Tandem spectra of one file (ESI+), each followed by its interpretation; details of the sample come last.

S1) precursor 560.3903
	236.1255/16 [C11H19NNaO3+]
	254.1392/7 [C13H20NO4+]
	388.2462/13 [C21H35NNaO4+ loss of C10H20O2]
	389.2497/12
	448.2675/10 [C23H39NNaO6+ loss of C8H16]
	500.3717/24
	501.3732/7
	519.2584/18
	558.3726/11
	560.3907/100 [C31H55NNaO6+ precursor]
Best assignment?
Ion C31H55NNaO6+, likely [M+Na]+ of C31H55NO6; structure open. (p = 0.79). Elutes at 9.7 min.

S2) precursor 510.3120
	117.0555/6
	123.0483/6
	132.0807/54 [C9H10N+]
	133.0861/5
	136.0385/58 [C7H6NO2+]
	248.1626/49 [C15H22NO2+]
	249.1654/8
	398.1844/10 [C25H24N3O2+ loss of C8H16]
	399.1892/6
	510.3116/100 [C33H40N3O2+ precursor]
What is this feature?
[M+H]+ of C33H39N3O2, probably Cyasorb, CCCCCCCCOc1ccc(-c2nc(-c3ccc(C)cc3C)nc(-c3ccc(C)cc3C)n2)c(O)c1. (p = 0.78). Elutes at 11.5 min.
Structure candidates for C33H39N3O2 [M+H]+, most likely first: 78% Cyasorb, CCCCCCCCOc1ccc(-c2nc(-c3ccc(C)cc3C)nc(-c3ccc(C)cc3C)n2)c(O)c1 | 3% CCCCC(CC)COc1ccc(-c2nc(-c3ccc(C)cc3C)nc(-c3ccc(C)cc3C)n2)c(O)c1 | 19% other

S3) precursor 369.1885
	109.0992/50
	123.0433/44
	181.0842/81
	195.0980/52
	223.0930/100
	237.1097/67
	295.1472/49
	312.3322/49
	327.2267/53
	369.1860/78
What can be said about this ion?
Ion formula probably C19H29O7+. Elutes at 11.3 min.

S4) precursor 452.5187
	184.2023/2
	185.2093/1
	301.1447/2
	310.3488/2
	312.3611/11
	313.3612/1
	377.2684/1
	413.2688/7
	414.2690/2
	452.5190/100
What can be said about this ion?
Tentatively tris-decyl(methyl)azanium, CCCCCCCCCC[N+](C)(CCCCCCCCCC)CCCCCCCCCC or a related isomer (C31H66N, [M]+). Elutes at 9.9 min.

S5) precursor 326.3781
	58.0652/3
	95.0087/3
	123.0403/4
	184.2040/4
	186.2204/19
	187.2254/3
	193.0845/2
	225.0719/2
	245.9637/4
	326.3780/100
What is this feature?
Tentatively Didecyl-dimethylammonium, CCCCCCCCCC[N+](C)(C)CCCCCCCCCC or a related isomer (C22H48N, [M]+). Elutes at 12.2 min.

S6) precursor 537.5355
	254.2483/3
	281.2942/17 [C18H37N2+]
	282.2782/100 [C18H36NO+]
	283.2821/16
	299.3040/23 [C18H39N2O+]
	300.3067/5
	308.1118/2
	364.1747/1
	497.2832/2
	537.5363/4 [C34H69N2O2+ precursor]
What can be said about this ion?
Tentatively N-[2-(hexadecanoylamino)ethyl]hexadecanamide, CCCCCCCCCCCCCCCC(=O)NCCNC(=O)CCCCCCCCCCCCCCC or a related isomer (C34H68N2O2, [M+H]+). (p = 0.68). Elutes at 11.0 min.
Structure candidates for C34H68N2O2 [M+H]+, most likely first: 68% N-[2-(hexadecanoylamino)ethyl]hexadecanamide, CCCCCCCCCCCCCCCC(=O)NCCNC(=O)CCCCCCCCCCCCCCC | 32% other

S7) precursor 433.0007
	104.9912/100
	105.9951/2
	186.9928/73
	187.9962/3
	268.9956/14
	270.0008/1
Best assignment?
Likely salt cluster ion: C10H15O10Na6+. (p = 0.68). Elutes at 12.7 min.

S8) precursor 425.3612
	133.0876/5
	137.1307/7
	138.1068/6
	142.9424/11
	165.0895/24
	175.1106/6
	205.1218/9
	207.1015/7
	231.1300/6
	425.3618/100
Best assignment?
Ion formula probably C26H49O4+. This scan alone may not settle the call. Elutes at 10.2 min.

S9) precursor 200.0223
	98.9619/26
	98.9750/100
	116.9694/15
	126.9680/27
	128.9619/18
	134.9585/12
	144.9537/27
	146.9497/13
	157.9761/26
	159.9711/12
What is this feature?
Reads as inorganic or metal-containing ion. (p = 0.80). Elutes at 13.3 min.

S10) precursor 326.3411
	81.0721/2
	88.1149/2
	102.0904/3 [C5H12NO+]
	172.2050/11 [C11H26N+ loss of C10H18O]
	184.2045/2 [C12H26N+ loss of C9H18O]
	186.1847/35 [C11H24NO+ loss of C10H20]
	186.2209/9 [C12H28N+ loss of C9H16O]
	187.1893/3
	187.2273/2
	326.3405/100 [C21H44NO+ precursor]
Best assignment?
Ion formula probably C21H44NO+. This scan alone may not settle the call. (p = 0.74). Elutes at 10.0 min.

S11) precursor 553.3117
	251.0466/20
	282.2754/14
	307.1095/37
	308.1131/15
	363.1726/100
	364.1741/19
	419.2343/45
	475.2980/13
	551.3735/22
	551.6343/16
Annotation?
Formula: undetermined. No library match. Elutes at 10.4 min.

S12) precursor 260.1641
	88.0367/3
	147.0655/7
	158.9758/4
	159.0672/4
	175.0623/53 [C10H9NO2+•]
	176.0665/8
	179.9876/3
	186.0577/2
	188.0700/8 [C11H10NO2+ loss of C5H12]
	260.1626/100 [C16H22NO2+ precursor]
What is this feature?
Tentatively 2-heptyl-3-hydroxy-4(1H)-Quinolone, CCCCCCCc1nc2ccccc2c(O)c1O or a related isomer (C16H21NO2, [M+H]+). (p = 0.54). Elutes at 13.2 min.
Structure candidates for C16H21NO2 [M+H]+, most likely first: 33% 2-heptyl-3-hydroxy-4(1H)-Quinolone, CCCCCCCc1nc2ccccc2c(O)c1O | 67% other

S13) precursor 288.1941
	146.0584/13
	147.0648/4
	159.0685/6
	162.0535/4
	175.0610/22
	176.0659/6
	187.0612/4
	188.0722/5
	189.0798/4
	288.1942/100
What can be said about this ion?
The ion is C18H26NO2+. This scan alone may not settle the call. Elutes at 11.3 min.

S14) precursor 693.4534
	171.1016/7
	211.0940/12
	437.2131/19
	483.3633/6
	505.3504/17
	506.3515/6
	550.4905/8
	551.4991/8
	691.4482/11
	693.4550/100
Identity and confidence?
Ion formula probably C37H66NaO10+. This scan alone may not settle the call. Elutes at 9.7 min.

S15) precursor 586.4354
	260.1673/12
	418.2529/38
	419.2513/14
	474.3114/100 [C28H45NO3P+ loss of C8H16]
	475.3194/15 [C28H46NO3P+•]
	525.8957/23
	526.8991/12
	530.3755/46 [C32H53NO3P+ loss of C4H8]
	531.3735/20
	586.4398/17 [C36H61NO3P+ precursor]
Identity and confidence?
Ion C36H61NO3P+, likely [M+H]+ of C36H60NO3P; structure open. This scan alone may not settle the call. (p = 0.77). Elutes at 11.3 min.
Structure candidates for C36H60NO3P [M+H]+, most likely first: 9% CCCCN(CCCC)P(=O)(Oc1ccc(C(C)(C)C)cc1C(C)(C)C)Oc1ccc(C(C)(C)C)cc1C(C)(C)C (in silico) | 3% CC(C)(C)c1cc(C(C)(C)C)c(OP(N)(=O)Oc2c(C(C)(C)C)cc(C(C)(C)C)cc2C(C)(C)C)c(C(C)(C)C)c1 (in silico) | 88% other

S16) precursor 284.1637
	146.0593/63 [C9H8NO+ loss of C9H14O]
	147.0681/22 [C9H9NO+•]
	174.0542/47 [C10H8NO2+ loss of C8H14]
	175.0630/92 [C10H9NO2+•]
	186.0541/98 [C11H8NO2+ loss of C7H14]
	188.0728/52
	199.0648/19
	200.0694/23 [C12H10NO2+ loss of C6H12]
	202.0843/18 [C12H12NO2+ loss of C6H10]
	284.1627/100 [C18H22NO2+ precursor]
What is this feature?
Ion formula probably C18H22NO2+. This spectrum alone may not be enough to confirm it. (p = 0.53). Elutes at 10.1 min.

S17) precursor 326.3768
	85.1016/3 [C6H13+]
	95.0471/4
	108.0542/3
	114.0628/3
	152.9986/7
	186.2219/36 [C12H28N+ loss of C10H20]
	187.2262/7
	210.1230/3
	253.1060/3
	326.3768/100 [C22H48N+ precursor]
What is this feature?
Tentatively Didecyl-dimethylammonium, CCCCCCCCCC[N+](C)(C)CCCCCCCCCC or a related isomer (C22H48N, [M]+). Likely class: Organonitrogen compounds. (p = 0.58). Elutes at 11.7 min.
Structure candidates for C22H48N [M]+, most likely first: 38% Didecyl-dimethylammonium, CCCCCCCCCC[N+](C)(C)CCCCCCCCCC | 62% other

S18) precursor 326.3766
	86.0991/6
	98.9839/6
	121.1021/4
	186.2198/44 [C12H28N+ loss of C10H20]
	187.2244/7
	197.0777/6
	223.9767/8
	258.9827/4
	265.0053/4
	326.3770/100 [C22H48N+ precursor]
What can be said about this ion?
Tentatively Didecyl-dimethylammonium, CCCCCCCCCC[N+](C)(C)CCCCCCCCCC or a related isomer (C22H48N, [M]+). (p = 0.58). Elutes at 10.3 min.
Structure candidates for C22H48N [M]+, most likely first: 34% Didecyl-dimethylammonium, CCCCCCCCCC[N+](C)(C)CCCCCCCCCC | 66% other

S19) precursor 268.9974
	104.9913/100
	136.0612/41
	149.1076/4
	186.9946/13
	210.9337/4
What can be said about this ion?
Likely salt cluster ion: C6H9O6Na4+. (p = 0.97). Elutes at 12.6 min.

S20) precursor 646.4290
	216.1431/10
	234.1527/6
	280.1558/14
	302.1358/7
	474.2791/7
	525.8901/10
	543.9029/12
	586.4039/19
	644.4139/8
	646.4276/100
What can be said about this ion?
Ion formula probably C35H61NNaO8+. This scan alone may not settle the call. Elutes at 9.7 min.

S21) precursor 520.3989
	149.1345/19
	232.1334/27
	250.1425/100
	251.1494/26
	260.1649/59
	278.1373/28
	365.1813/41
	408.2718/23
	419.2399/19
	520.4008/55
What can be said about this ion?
Ion formula probably C28H58NO5S+. This scan alone may not settle the call. Elutes at 10.3 min.

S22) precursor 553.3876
	263.1961/7 [C15H28NaO2+]
	264.2010/2
	288.1952/1
	312.1687/4
	313.1794/100 [C15H30NaO3S+]
	314.1823/18
	315.1790/6
	551.5228/1
	551.6347/4
	553.3881/58 [C30H58NaO5S+ precursor]
What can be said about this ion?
Ion C30H58NaO5S+, likely [M+Na]+ of C30H58O5S; structure open. (p = 0.71). Elutes at 10.8 min.
Structure candidates for C30H58O5S [M+Na]+, most likely first: 37% Didodecyl 3,3'-sulphinylbispropionate, CCCCCCCCCCCCOC(=O)CC[S+]([O-])CCC(=O)OCCCCCCCCCCCC | 63% other

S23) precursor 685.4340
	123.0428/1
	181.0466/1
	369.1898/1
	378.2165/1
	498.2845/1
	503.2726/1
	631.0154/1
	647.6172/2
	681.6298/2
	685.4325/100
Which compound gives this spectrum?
The ion is C42H63NaO4P+. Another ion of the same compound would help confirm this. Elutes at 12.1 min.

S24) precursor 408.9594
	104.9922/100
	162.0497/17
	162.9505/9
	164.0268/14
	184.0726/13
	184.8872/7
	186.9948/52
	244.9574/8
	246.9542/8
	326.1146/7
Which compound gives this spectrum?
Likely salt cluster ion: C8H12O8ClNa6+. (p = 0.94). Elutes at 12.8 min.

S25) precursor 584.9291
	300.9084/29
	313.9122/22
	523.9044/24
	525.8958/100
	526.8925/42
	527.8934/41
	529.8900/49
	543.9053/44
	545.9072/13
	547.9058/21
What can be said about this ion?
Reads as inorganic or metal-containing ion. (p = 0.80). Elutes at 12.6 min.

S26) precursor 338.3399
	83.0855/87 [C6H11+]
	93.0702/46 [C7H9+]
	95.0858/62 [C7H11+]
	97.1004/76 [C7H13+]
	114.0900/35 [C6H12NO+]
	121.1011/55 [C9H13+]
	135.1160/100 [C10H15+]
	149.1322/39 [C11H17+ loss of C11H27NO]
	303.3035/46 [C22H39+ loss of H2O + NH3]
	338.3409/67 [C22H44NO+ precursor]
What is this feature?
Ion C22H44NO+, likely [M+H]+ of C22H43NO; structure open. (p = 0.95). Elutes at 9.9 min.

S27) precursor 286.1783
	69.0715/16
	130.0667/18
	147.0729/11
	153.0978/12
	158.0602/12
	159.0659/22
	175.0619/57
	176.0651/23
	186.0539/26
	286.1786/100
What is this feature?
Ion formula probably C18H24NO2+. Elutes at 13.0 min.

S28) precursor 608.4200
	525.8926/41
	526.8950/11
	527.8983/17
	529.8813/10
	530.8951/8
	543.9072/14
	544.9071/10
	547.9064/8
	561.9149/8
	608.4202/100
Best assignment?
Ion formula probably C36H60NNaO3P+. Another ion of the same compound would help confirm this. Elutes at 11.3 min.

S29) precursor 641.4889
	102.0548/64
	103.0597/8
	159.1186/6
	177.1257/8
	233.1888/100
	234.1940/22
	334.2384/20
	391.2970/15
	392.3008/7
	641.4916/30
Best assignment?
By mass alone: 102.0548 C4H8NO2+. Formula: undetermined. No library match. Elutes at 10.3 min.

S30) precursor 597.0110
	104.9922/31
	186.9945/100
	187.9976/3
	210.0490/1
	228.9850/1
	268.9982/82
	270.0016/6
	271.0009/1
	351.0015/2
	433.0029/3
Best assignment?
Likely salt cluster ion: C14H21O14Na8+. (p = 0.94). Elutes at 12.8 min.

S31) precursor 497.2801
	89.0583/9
	177.0888/9 [C9H11N3O+•]
	179.0653/8 [C5H11N2O5+]
	236.0894/8
	293.1332/7
	325.1646/7
	441.2156/27 [C20H33N4O5S+ loss of C4H8]
	442.2219/9
	495.2986/7
	497.2775/100 [C24H41N4O5S+ precursor]
Annotation?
Ion formula probably C24H41N4O5S+. This scan alone may not settle the call. (p = 0.53). Elutes at 9.9 min.
Structure candidates for C24H40N4O5S [M+H]+, most likely first: 25% Cc1c(C)c(S(=O)(=O)NC(N)=NCCCC(N)C(=O)OC(C)(C)C)c(C)c2c1OC(C)(C)CC2 | 3% Cc1c(C)c(S(=O)(=O)NC(N)=NCCCCNC(=O)OC(C)(C)C)c(C)c2c1OC(C)(C)CC2 | 72% other

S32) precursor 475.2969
	120.0811/8
	147.1165/4
	175.0156/4
	251.0459/93 [C12H12O4P+]
	252.0509/13
	307.1080/89 [C16H20O4P+ loss of C12H24]
	308.1125/19
	363.1712/100 [C20H28O4P+ loss of C8H16]
	364.1749/15
	419.2369/12
What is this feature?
Ion C28H44O4P+, likely [M+H]+ of C28H43O4P; structure open. (p = 0.90). Elutes at 10.4 min.
Structure candidates for C28H43O4P [M+H]+, most likely first: 30% bis(2,4-ditert-butylphenyl) hydrogen phosphate, CC(C)(C)c1ccc(OP(=O)(O)Oc2ccc(C(C)(C)C)cc2C(C)(C)C)c(C(C)(C)C)c1 | 7% bis(2,6-ditert-butylphenyl) hydrogen phosphate, CC(C)(C)c1cccc(C(C)(C)C)c1OP(=O)(O)Oc1c(C(C)(C)C)cccc1C(C)(C)C | 4% CC(C)(C)CC(C)(C)c1ccc(OP(=O)(O)Oc2ccc(C(C)(C)CC(C)(C)C)cc2)cc1 | 3% bis(3,5-ditert-butylphenyl) hydrogen phosphate, CC(C)(C)c1cc(OP(=O)(O)Oc2cc(C(C)(C)C)cc(C(C)(C)C)c2)cc(C(C)(C)C)c1 | 56% other

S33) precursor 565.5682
	264.2671/45 [C18H34N+]
	265.2733/16
	281.2953/17 [C18H37N2+]
	282.2784/82 [C18H36NO+]
	299.3036/30 [C18H39N2O+]
	309.3255/17 [C20H41N2+]
	310.3096/100 [C20H40NO+]
	311.3128/28
	327.3362/27 [C20H43N2O+]
	565.5673/26 [C36H73N2O2+ precursor]
What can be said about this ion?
Tentatively N-[2-(hexadecanoylamino)ethyl]octadecanamide, CCCCCCCCCCCCCCCCCC(=O)NCCNC(=O)CCCCCCCCCCCCCCC or a related isomer (C36H72N2O2, [M+H]+). (p = 0.70). Elutes at 10.8 min.
Structure candidates for C36H72N2O2 [M+H]+, most likely first: 70% N-[2-(hexadecanoylamino)ethyl]octadecanamide, CCCCCCCCCCCCCCCCCC(=O)NCCNC(=O)CCCCCCCCCCCCCCC | 30% other

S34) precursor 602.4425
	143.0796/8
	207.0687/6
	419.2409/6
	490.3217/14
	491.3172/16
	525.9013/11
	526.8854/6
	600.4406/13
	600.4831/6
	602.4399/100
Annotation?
Ion formula probably C36H60NO6+. This scan alone may not settle the call. Elutes at 10.3 min.

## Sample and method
Organism: Pseudomonas aeruginosa
MS platform: impact
Preparation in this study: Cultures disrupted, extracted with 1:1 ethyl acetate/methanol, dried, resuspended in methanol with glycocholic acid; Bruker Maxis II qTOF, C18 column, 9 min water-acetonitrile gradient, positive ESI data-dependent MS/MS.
Time: 72 h
Medium: Cordwell artificial sputum medium
Setting: static 24-well plate, 37 C
Strain: PAO1
Porcine gastric mucin % w/v: 1
Study: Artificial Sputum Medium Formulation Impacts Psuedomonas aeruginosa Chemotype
